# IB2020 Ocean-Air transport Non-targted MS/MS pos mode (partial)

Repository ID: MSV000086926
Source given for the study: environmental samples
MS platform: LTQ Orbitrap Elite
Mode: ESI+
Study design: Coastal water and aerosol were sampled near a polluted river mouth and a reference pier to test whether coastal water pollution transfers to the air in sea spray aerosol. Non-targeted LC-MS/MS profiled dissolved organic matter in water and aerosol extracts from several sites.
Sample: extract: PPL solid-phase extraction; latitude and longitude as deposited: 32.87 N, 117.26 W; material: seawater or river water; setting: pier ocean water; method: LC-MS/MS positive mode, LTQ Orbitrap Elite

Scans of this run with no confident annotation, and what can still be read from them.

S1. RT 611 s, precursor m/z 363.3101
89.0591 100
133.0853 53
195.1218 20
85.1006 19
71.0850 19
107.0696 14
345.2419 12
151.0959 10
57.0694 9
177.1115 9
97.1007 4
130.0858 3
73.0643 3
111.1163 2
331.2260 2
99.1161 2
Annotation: [M+H]+ of C20H42O5; a weak lead is 3,6,9,12-Tetraoxatetracosan-1-ol, CCCCCCCCCCCCOCCOCCOCCOCCO or something close to it. Likely class: Organooxygen compounds. Confidence 0.55.
Chance of each structure for C20H42O5 [M+H]+: 3,6,9,12-Tetraoxatetracosan-1-ol, CCCCCCCCCCCCOCCOCCOCCOCCO 0.55 | something else 0.45

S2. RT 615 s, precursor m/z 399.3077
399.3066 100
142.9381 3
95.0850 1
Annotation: Ion formula C21H44NaO5+; adduct and structure open. Another ion of the same compound would help confirm this.

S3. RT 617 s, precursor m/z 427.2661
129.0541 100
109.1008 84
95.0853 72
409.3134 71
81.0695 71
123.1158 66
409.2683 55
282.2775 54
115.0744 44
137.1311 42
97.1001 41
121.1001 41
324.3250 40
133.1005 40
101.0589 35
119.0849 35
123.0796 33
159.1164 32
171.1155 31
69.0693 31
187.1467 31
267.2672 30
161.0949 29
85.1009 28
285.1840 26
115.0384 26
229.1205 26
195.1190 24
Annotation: Fragments with one fitting formula: 129.0541 C6H9O3+, 115.0744 C6H11O2+, 109.1008 C8H13+, 95.0853 C7H11+, 81.0695 C6H9+. Candidate ion formulas, none certain: C21H40NaO7+ 0.10.

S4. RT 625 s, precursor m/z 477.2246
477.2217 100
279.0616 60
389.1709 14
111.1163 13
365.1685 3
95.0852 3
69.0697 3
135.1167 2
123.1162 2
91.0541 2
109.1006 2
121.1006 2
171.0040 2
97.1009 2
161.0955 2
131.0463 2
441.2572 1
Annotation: [M+Na]+ of C27H34O6; a weak lead is CC(C)C(=O)OCC(C)(C)C(OC(=O)c1ccccc1C(=O)OCc1ccccc1)C(C)C or something close to it. Likely class: Benzene and substituted derivatives. Confidence 0.53.
Chance of each structure for C27H34O6 [M+Na]+: CC(C)C(=O)OCC(C)(C)C(OC(=O)c1ccccc1C(=O)OCc1ccccc1)C(C)C 0.53 | CCCC(=O)OCC(C)(C)C(OC(=O)c1ccccc1C(=O)OCc1ccccc1)C(C)C 0.08 | CC(C)C(=O)OC(C(C)C)C(C)(C)COC(=O)c1ccccc1C(=O)OCc1ccccc1 (in silico) 0.03 | something else 0.36

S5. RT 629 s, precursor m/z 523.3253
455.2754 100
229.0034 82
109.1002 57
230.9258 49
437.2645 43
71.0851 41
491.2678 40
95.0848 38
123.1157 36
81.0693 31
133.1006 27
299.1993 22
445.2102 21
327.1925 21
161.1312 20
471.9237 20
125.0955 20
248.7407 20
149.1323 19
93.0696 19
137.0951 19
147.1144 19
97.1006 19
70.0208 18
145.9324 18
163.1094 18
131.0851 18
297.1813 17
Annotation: Fragments with one fitting formula: 133.1006 C10H13+, 125.0955 C8H13O+, 95.0848 C7H11+, 81.0693 C6H9+, 71.0851 C5H11+.

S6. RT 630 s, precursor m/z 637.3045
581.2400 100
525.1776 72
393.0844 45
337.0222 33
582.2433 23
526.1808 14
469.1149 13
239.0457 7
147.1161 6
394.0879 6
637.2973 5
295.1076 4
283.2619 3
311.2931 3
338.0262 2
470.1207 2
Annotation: Neutral losses: C4H8 to 581.2400. Tentative composition C33H51O8P2+. Confidence 0.58.
Chance of each structure for C33H50O8P2 [M+H]+: CC(C)(C)c1ccc(OP2(=O)OCC3(CO2)COP(=O)(Oc2ccc(C(C)(C)C)cc2C(C)(C)C)OC3)c(C(C)(C)C)c1 0.47 | something else 0.53

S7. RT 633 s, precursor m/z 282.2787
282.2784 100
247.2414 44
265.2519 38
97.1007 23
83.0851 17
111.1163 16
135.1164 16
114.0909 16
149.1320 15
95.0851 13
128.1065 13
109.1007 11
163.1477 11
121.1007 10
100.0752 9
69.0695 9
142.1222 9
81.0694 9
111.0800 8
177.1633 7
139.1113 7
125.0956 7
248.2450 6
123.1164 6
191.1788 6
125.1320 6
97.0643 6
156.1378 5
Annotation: Neutral losses: NH3 to 265.2519, H2O + NH3 to 247.2414. A weak lead: FA 18:1 amide, C18H35NO, [M+H]+. Confidence 0.51.

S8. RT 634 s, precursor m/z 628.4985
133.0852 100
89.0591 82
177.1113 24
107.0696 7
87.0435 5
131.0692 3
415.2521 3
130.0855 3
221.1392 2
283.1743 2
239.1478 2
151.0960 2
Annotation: Assigned ions: 133.0852 C6H13O3+, 89.0591 C4H9O2+. [M+NH4]+ of C32H66O10; a weak lead is CCCCCCCCCCCCCCOCCOCCOCCOCCOCCOCCOCCOCCOCCO or something close to it. Likely class: Organooxygen compounds. Confidence 0.65.
Chance of each structure for C32H66O10 [M+NH4]+: CCCCCCCCCCCCCCOCCOCCOCCOCCOCCOCCOCCOCCOCCO 0.65 | something else 0.35

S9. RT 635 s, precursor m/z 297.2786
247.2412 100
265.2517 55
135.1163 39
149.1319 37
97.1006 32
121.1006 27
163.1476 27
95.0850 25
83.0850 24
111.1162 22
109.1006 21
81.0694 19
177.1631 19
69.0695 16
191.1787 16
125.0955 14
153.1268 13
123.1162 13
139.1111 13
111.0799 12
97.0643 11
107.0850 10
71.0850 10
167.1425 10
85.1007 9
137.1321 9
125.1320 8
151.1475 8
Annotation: Neutral losses: CH4O to 265.2517. Ion C19H37O2+, likely [M+H]+ of C19H36O2; structure open. Likely class: Fatty Acyls. Confidence 0.84.

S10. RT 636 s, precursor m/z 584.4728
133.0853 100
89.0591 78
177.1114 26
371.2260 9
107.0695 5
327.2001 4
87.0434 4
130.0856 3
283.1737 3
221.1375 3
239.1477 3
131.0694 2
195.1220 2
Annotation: Fragments: 371.2260 C16H35O9+, 177.1114 C8H17O4+, 133.0853 C6H13O3+, 107.0695 C4H11O3+, 89.0591 C4H9O2+. [M+NH4]+ of C30H62O9; a weak lead is CCCCCCCCCCCCCCOCCOCCOCCOCCOCCOCCOCCOCCO or something close to it. Likely class: Organooxygen compounds. Confidence 0.60.
Chance of each structure for C30H62O9 [M+NH4]+: CCCCCCCCCCCCCCOCCOCCOCCOCCOCCOCCOCCOCCO 0.60 | something else 0.40

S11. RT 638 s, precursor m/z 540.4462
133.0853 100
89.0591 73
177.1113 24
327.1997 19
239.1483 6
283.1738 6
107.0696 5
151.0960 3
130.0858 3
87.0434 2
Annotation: [M+NH4]+ of C28H58O8; a weak lead is CCCCCCCCCCCCCCOCCOCCOCCOCCOCCOCCOCCO or something close to it. Likely class: Organooxygen compounds. Confidence 0.59.
Chance of each structure for C28H58O8 [M+NH4]+: CCCCCCCCCCCCCCOCCOCCOCCOCCOCCOCCOCCO 0.59 | something else 0.41

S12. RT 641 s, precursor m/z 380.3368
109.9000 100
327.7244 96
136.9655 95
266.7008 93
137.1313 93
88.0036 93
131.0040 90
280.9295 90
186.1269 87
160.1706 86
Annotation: Ion formula C20H46NO5+; adduct and structure open. This scan alone may not settle the call.

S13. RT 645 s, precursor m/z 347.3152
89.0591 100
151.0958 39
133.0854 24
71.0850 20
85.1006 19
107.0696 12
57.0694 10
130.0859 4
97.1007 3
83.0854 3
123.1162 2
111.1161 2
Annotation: [M+H]+ of C20H42O4; probably 2-[2-(2-tetradecoxyethoxy)ethoxy]ethanol, CCCCCCCCCCCCCCOCCOCCOCCO or a near isomer. Likely class: Organooxygen compounds. Confidence 0.70.
Chance of each structure for C20H42O4 [M+H]+: 2-[2-(2-tetradecoxyethoxy)ethoxy]ethanol, CCCCCCCCCCCCCCOCCOCCOCCO 0.70 | something else 0.30

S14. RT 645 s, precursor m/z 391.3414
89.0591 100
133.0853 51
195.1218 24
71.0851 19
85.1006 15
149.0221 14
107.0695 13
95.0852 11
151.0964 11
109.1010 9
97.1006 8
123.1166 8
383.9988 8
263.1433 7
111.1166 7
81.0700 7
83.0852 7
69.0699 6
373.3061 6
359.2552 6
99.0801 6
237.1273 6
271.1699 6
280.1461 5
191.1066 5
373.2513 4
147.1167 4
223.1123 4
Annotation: Peaks explained: 195.1218 C8H19O5+, 151.0964 C6H15O4+, 107.0695 C4H11O3+, 95.0852 C7H11+, 85.1006 C6H13+, 71.0851 C5H11+. [M+H]+ of C22H46O5; a weak lead is 2-[2-[2-(2-tetradecoxyethoxy)ethoxy]ethoxy]ethanol, CCCCCCCCCCCCCCOCCOCCOCCOCCO or something close to it. Likely class: Organooxygen compounds. Confidence 0.59.
Chance of each structure for C22H46O5 [M+H]+: 2-[2-[2-(2-tetradecoxyethoxy)ethoxy]ethoxy]ethanol, CCCCCCCCCCCCCCOCCOCCOCCOCCO 0.59 | something else 0.41

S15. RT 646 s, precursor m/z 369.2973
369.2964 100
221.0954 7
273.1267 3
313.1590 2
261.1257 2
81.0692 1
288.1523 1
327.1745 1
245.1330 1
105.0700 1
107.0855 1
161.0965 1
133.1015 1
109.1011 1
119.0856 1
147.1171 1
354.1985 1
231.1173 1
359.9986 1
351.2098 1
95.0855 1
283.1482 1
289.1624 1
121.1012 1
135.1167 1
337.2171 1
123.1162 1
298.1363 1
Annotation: Tentative composition C20H42NaO4+. Another ion of the same compound would help confirm this.

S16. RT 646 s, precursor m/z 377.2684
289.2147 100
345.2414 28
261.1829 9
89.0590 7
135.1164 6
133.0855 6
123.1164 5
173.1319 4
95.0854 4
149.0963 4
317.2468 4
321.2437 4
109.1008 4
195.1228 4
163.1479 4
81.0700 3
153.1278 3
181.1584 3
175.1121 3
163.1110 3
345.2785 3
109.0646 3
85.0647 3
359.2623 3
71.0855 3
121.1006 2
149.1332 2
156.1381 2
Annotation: Neutral losses: CH4O to 345.2414. Ion C23H37O4+, likely [M+H]+ of C23H36O4; structure open. Confidence 0.84.

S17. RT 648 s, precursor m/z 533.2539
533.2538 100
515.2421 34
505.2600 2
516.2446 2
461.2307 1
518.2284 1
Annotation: Neutral losses: H2O to 515.2421. Ion C33H33N4O3+, likely [M+H]+ of C33H32N4O3; structure open. Likely class: Tetrapyrroles and derivatives. Confidence 0.78.

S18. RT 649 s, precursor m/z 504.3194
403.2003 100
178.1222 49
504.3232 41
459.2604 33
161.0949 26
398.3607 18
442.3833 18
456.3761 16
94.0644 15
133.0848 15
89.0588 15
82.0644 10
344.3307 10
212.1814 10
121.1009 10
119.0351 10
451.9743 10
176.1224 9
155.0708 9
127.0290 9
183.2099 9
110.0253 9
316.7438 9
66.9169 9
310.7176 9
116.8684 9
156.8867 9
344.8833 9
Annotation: Likely siloxane background ion. This scan alone may not settle the call. Confidence 0.93.

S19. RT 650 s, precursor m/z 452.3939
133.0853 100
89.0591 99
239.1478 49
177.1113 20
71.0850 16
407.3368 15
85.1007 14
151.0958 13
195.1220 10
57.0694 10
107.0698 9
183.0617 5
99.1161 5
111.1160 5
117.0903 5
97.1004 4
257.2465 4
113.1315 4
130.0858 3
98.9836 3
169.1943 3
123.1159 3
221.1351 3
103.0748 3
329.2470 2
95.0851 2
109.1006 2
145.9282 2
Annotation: [M+NH4]+ of C24H50O6; probably CCCCCCCCCCCCCCOCCOCCOCCOCCOCCO or a near isomer. Likely class: Organooxygen compounds. Confidence 0.72.
Chance of each structure for C24H50O6 [M+NH4]+: CCCCCCCCCCCCCCOCCOCCOCCOCCOCCO 0.72 | something else 0.28
